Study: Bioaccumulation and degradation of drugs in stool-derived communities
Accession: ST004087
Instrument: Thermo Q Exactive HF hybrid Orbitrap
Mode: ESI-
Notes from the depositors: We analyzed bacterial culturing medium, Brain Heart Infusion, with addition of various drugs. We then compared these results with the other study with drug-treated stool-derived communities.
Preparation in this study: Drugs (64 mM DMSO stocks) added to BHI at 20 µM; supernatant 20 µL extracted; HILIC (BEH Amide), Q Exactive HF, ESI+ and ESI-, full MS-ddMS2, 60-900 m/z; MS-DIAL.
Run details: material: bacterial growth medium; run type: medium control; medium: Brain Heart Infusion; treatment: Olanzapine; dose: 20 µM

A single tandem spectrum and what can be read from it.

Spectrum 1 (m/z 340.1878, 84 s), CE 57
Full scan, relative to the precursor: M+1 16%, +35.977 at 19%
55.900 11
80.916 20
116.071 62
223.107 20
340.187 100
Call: Ion formula probably C16H26N3O5-.
Peak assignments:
- 116.071: C5H10NO2-
- 223.107: C11H15N2O3- (C5H11NO2 lost)
- 340.187: precursor
